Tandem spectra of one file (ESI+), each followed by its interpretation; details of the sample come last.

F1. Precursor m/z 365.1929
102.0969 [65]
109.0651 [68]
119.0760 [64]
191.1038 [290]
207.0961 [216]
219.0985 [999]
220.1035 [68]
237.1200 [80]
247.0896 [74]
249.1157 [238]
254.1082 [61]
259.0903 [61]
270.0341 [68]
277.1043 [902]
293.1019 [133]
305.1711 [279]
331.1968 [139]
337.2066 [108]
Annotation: Assigned ions: 293.1019 C13H18NaO6+, 277.1043 C13H18NaO5+, 219.0985 C11H16NaO3+, 191.1038 C10H16NaO2+. Ion formula probably C18H30NaO6+. Eluted at 4.8 min.

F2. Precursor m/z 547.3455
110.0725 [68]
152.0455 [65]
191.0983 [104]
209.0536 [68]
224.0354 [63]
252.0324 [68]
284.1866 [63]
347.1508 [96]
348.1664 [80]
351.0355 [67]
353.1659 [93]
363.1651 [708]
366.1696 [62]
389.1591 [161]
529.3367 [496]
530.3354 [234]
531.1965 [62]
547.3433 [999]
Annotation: Precursor loses H2O to 529.3367. Low-mass fragments fit 152.0455 C6H6N3O2+. Eluted at 5.0 min.

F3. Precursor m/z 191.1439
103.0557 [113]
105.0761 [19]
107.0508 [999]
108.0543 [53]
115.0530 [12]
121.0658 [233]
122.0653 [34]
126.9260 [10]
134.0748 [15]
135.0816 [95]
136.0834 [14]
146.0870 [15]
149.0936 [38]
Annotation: Ion formula probably C13H19O+. This spectrum alone may not be enough to confirm it. Much of the strong signal is not assigned to this ion. Eluted at 5.2 min.

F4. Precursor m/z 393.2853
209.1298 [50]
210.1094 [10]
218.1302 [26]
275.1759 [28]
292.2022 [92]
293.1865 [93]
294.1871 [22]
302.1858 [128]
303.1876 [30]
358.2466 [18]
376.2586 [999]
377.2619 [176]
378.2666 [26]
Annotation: Peaks explained: 376.2586 C21H34N3O3+, 293.1865 C16H25N2O3+, 292.2022 C16H26N3O2+. Tentatively CC(C)(C)C(=O)Nc1cc(NC(=O)C(C)(C)C)cc(NC(=O)C(C)(C)C)c1 (C21H33N3O3, [M+NH4]+). Likely class: Benzene and substituted derivatives. Eluted at 5.2 min.
Structure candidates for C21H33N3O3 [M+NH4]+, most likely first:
CC(C)(C)C(=O)Nc1cc(NC(=O)C(C)(C)C)cc(NC(=O)C(C)(C)C)c1: 67%
N-[3,5-bis(2-methylbutanoylamino)phenyl]-2-methylbutanamide, CCC(C)C(=O)Nc1cc(NC(=O)C(C)CC)cc(NC(=O)C(C)CC)c1: 5%
not listed: 28%

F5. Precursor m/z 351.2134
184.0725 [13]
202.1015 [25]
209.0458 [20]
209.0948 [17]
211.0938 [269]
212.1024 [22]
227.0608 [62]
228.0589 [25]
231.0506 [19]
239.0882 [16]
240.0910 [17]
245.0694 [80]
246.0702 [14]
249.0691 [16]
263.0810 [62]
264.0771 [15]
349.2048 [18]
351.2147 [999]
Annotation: Peaks explained: 239.0882 C10H16NaO5+, 211.0938 C9H16NaO4+. A weak lead: FA 18:2;O3, C18H32O5, [M+Na]+. Eluted at 5.2 min.

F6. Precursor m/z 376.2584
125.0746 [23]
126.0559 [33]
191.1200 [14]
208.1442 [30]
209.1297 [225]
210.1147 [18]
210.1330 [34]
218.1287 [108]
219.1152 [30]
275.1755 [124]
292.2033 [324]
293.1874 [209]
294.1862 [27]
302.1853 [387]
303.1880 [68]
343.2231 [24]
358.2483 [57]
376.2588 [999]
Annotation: Fragment formulas: 302.1853 C17H24N3O2+, 292.2033 C16H26N3O2+. Likely CC(C)(C)C(=O)Nc1cc(NC(=O)C(C)(C)C)cc(NC(=O)C(C)(C)C)c1 (C21H33N3O3, [M+H]+). Likely class: Benzene and substituted derivatives. Eluted at 5.2 min.
Structure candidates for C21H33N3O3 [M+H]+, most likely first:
CC(C)(C)C(=O)Nc1cc(NC(=O)C(C)(C)C)cc(NC(=O)C(C)(C)C)c1: 70%
not listed: 30%

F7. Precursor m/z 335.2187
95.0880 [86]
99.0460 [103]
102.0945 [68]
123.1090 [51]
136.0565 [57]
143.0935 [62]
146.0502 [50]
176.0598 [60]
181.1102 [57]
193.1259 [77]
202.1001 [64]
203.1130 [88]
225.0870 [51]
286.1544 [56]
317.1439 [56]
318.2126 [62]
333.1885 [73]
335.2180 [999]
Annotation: Ion formula probably C18H32NaO4+. A better scan would help confirm this. Eluted at 5.3 min.

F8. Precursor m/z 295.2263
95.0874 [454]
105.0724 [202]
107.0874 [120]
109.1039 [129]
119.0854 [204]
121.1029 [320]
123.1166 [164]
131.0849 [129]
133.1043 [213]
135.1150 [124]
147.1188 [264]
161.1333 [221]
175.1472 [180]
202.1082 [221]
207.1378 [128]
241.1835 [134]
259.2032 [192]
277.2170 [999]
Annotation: Composition C18H31O3+; not identified further. A better scan would help confirm this. Much of the strong signal is not assigned to this ion. Eluted at 5.3 min.

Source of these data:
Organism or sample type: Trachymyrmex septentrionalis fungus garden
Acquired on: maXis
Extract: dichloromethane:methanol 2:1
Method: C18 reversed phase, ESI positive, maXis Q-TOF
Material: fungus garden
Data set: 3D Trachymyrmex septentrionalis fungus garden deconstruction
